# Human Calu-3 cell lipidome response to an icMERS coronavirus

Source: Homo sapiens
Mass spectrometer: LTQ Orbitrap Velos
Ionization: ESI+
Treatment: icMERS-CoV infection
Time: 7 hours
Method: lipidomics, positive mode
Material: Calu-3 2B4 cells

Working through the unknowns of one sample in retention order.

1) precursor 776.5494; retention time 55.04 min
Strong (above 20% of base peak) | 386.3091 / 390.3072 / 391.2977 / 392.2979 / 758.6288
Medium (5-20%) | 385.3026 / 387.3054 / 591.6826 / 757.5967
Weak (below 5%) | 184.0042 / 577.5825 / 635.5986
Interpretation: Tentative composition C45H77NO7P+. What was isolated is the M+2 isotope of that ion. Estimated probability 0.88.

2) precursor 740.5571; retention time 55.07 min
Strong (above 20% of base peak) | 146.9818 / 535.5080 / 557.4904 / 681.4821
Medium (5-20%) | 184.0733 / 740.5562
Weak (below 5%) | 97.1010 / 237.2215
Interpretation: Tentatively the lipid PC O-32:1 (C40H80NO7P, [M+Na]+). Estimated probability 0.55.
Peak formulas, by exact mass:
146.9818 = C2H5NaO4P+
681.4821 = C37H71NaO7P+ (C3H9N lost)
740.5562 = C40H80NNaO7P+ precursor

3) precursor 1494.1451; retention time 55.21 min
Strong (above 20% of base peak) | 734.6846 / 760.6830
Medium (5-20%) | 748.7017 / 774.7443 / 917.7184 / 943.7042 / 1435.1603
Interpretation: Tentative composition C80H164N2NaO16P2+. This ion alone may not settle the call. Much of the strong signal is not assigned to this ion.

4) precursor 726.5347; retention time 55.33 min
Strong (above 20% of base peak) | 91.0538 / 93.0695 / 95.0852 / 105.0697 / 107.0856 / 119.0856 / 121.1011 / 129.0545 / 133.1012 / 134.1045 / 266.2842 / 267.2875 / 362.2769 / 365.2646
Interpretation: By mass alone: 133.1012 C10H13+, 129.0545 C6H9O3+, 121.1011 C9H13+, 119.0856 C9H11+, 107.0856 C8H11+, 105.0697 C8H9+, 95.0852 C7H11+, 93.0695 C7H9+, 91.0538 C7H7+. Commonly read as 91.0538 (benzyl or tropylium), though other structures fit. No confident formula. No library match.

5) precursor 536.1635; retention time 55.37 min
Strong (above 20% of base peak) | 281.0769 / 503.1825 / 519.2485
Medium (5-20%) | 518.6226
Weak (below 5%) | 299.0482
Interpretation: Reads as siloxane background ion. This scan alone may not settle the call. Estimated probability 0.93.

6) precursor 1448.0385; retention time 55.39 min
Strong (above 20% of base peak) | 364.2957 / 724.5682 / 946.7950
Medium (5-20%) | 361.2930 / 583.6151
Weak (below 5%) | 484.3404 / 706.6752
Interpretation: Tentative composition C82H149N2O14P2+. This ion alone may not settle the call. Much of the strong signal is not assigned to this ion.

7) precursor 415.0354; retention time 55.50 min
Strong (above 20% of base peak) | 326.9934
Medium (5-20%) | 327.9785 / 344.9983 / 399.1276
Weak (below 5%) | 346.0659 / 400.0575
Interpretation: Reads as inorganic or metal-containing ion. This scan alone may not settle the call. Estimated probability 0.78.

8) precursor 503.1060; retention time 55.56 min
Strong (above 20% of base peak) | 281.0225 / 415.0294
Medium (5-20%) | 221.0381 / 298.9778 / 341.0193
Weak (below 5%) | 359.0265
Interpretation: Reads as siloxane background ion. This scan alone may not settle the call. Estimated probability 0.93.

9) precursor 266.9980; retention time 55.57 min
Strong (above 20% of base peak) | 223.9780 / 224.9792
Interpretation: Reads as inorganic or metal-containing ion. This scan alone may not settle the call. Estimated probability 0.78.

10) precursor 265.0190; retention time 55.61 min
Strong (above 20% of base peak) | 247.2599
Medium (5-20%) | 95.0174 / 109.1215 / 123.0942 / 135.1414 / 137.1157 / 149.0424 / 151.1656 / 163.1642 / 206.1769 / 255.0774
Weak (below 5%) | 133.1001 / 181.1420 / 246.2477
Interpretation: Reads as inorganic or metal-containing ion. This scan alone may not settle the call. Estimated probability 0.78.

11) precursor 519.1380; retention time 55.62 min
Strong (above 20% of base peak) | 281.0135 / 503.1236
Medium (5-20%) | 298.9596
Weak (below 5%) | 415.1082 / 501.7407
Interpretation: Reads as siloxane background ion. This scan alone may not settle the call. Estimated probability 0.93.

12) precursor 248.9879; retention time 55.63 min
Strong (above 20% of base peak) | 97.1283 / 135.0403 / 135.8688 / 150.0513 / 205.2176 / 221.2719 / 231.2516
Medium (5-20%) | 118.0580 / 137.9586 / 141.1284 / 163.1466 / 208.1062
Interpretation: Reads as inorganic or metal-containing ion. This scan alone may not settle the call. Estimated probability 0.78.

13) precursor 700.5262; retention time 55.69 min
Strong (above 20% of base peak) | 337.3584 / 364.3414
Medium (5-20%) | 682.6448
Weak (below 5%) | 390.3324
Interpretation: The ion is C39H75NO7P+. This scan alone may not settle the call. Much of the strong signal is not assigned to this ion.

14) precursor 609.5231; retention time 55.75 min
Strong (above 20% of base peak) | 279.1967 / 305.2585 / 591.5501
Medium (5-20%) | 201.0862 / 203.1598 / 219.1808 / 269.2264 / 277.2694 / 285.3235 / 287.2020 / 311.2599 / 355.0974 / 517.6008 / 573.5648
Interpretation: Tentative composition C41H69O3+.
Peak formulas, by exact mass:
269.2264 = C20H29+
279.1967 = C17H27O3+

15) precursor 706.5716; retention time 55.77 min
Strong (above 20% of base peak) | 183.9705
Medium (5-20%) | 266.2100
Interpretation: Tentative composition C39H81NO7P+. This scan alone may not settle the call. Much of the strong signal is not assigned to this ion.

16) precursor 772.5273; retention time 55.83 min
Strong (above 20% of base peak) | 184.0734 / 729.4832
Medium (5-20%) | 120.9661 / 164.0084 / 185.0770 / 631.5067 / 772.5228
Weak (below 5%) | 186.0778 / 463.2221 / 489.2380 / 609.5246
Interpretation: Tentative composition C43H76NNaO7P+. Likely class: Glycerophospholipids. Estimated probability 0.76.
Peak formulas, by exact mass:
164.0084 = C2H8NNaO4P+
729.4832 = C41H71NaO7P+ (C2H5N lost)
772.5228 = C43H76NNaO7P+ precursor

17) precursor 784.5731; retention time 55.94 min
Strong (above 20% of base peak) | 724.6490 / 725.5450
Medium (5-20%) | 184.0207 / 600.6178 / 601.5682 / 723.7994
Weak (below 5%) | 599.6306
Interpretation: Tentative composition C42H82NNaO8P+. What was isolated is the M+2 isotope of that ion.

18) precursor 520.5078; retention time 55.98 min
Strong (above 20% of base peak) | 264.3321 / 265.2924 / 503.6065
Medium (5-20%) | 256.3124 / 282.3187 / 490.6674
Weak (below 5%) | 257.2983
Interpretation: Tentative composition C34H66NO2+. Much of the strong signal is not assigned to this ion.

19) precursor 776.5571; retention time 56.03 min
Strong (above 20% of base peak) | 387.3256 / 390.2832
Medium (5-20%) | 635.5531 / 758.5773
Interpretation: Tentative composition C45H79NO7P+. This scan alone may not settle the call.

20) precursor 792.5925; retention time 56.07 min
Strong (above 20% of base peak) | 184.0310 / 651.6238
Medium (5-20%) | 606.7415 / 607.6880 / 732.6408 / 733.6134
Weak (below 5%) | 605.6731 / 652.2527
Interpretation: Tentative composition C46H83NO7P+. This scan alone may not settle the call.

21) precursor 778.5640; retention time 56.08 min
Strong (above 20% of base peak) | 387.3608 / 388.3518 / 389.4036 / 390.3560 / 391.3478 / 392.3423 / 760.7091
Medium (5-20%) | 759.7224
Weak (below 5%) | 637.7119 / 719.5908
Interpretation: Tentative composition C45H79NO7P+. What was isolated is the M+2 isotope of that ion. Estimated probability 0.64.

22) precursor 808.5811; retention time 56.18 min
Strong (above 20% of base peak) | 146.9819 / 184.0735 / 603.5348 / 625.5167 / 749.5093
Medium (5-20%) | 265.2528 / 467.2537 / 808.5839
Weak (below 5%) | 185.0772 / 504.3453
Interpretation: Tentatively the lipid PC 36:2 (C44H84NO8P, [M+Na]+). This scan alone may not settle the call. Estimated probability 0.66.
Peak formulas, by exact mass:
146.9819 = C2H5NaO4P+
265.2528 = C18H33O+
467.2537 = C23H41NaO6P+
749.5093 = C41H75NaO8P+ (C3H9N lost)
808.5839 = C44H84NNaO8P+ precursor

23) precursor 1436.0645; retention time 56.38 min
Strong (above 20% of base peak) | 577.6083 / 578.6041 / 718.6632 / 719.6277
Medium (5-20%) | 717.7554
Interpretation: Tentative composition C78H153N2O16P2+. This ion alone may not settle the call. Much of the strong signal is not assigned to this ion.

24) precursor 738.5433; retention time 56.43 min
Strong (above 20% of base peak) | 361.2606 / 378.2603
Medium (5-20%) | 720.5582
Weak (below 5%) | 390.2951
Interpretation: The ion is C42H77NO7P+. This scan alone may not settle the call.

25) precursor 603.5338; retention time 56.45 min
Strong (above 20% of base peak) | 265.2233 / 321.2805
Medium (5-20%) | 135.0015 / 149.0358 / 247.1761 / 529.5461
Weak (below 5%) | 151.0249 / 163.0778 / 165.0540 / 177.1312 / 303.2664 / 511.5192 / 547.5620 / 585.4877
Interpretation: Tentative composition C39H71O4+.

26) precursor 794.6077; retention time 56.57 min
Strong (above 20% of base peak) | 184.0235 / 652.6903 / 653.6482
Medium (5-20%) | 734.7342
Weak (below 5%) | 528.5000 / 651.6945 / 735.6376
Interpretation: Tentative composition C46H85NO7P+. This scan alone may not settle the call. Estimated probability 0.75.
Peak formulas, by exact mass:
653.6482 = C45H83NO+•

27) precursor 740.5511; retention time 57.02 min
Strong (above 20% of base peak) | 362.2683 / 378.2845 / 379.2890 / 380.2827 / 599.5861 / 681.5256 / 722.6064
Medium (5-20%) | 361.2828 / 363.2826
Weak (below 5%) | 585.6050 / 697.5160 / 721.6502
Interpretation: Tentative composition C40H80NNaO7P+. This scan alone may not settle the call.

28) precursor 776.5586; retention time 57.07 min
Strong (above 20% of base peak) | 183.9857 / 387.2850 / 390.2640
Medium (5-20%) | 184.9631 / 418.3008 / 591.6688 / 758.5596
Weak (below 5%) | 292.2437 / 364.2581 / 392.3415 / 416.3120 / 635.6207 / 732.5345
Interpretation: Tentative composition C45H79NO7P+. This scan alone may not settle the call. Estimated probability 0.77.
Peak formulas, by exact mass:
390.2640 = C23H36NO4+

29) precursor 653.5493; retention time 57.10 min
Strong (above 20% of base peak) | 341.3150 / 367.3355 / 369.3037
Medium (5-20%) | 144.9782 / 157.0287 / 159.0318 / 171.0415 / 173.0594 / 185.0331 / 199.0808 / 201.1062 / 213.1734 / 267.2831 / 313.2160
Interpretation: The ion is C43H73O4+. Likely class: Glycerolipids. This scan alone may not settle the call. Estimated probability 0.96.
Peak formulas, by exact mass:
173.0594 = C11H9O2+
313.2160 = C21H29O2+
367.3355 = C27H43+
